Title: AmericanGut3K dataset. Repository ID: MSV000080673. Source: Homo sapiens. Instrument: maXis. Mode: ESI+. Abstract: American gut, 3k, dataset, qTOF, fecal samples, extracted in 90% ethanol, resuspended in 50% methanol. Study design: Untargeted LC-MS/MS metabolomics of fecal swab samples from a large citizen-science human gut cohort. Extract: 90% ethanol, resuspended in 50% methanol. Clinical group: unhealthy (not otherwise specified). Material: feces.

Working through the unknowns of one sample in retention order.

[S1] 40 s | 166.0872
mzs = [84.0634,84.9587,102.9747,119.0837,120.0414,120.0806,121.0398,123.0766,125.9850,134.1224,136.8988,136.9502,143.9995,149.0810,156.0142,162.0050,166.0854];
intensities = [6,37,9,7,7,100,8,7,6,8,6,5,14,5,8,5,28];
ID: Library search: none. No confident formula. Neutral losses: CH2O2 to 120.0806. Fragments with one fitting formula: 120.0806 C8H10N+.

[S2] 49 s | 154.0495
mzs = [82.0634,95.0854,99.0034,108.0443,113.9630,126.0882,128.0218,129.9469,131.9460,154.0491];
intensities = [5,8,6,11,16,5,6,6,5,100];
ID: Tentative composition C7H8NO3+. A better scan would help confirm this.

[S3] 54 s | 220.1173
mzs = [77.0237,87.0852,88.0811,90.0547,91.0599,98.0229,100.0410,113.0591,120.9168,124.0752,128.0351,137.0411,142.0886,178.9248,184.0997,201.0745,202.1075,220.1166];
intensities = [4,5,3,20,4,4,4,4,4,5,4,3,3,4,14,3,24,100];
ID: C9H18NO5+; most likely C9H17NO5 as [M+H]+. No structure assigned.

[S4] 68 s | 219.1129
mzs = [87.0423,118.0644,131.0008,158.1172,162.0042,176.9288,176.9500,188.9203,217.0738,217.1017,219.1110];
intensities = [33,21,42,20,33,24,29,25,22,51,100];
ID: Tentative composition C12H15N2O2+. A better scan would help confirm this.

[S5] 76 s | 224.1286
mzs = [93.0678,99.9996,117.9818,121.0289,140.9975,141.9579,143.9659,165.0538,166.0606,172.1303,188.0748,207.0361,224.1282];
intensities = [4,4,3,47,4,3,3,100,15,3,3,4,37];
assignment = ["","","","C7H5O2+","","","","C9H9O3+","","","","","precursor"]
ID: Tentative composition C12H18NO3+. A better scan would help confirm this. Estimated probability 0.89.

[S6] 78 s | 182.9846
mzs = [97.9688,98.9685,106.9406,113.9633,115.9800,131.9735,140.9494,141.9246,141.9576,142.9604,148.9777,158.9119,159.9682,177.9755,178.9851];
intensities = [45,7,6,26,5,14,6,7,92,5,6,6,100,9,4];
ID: Reads as inorganic or metal-containing ion. Estimated probability 0.80.

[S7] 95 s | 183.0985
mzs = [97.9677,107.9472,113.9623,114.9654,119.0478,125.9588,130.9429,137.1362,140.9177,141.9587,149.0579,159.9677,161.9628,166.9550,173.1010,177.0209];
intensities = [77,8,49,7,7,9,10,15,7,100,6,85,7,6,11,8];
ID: Reads as inorganic or metal-containing ion. A better scan would help confirm this. Estimated probability 0.66.

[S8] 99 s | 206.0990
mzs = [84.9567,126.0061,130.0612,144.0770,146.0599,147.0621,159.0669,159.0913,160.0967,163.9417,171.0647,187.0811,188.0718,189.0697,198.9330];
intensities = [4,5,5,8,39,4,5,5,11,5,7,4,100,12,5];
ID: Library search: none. No confident formula.
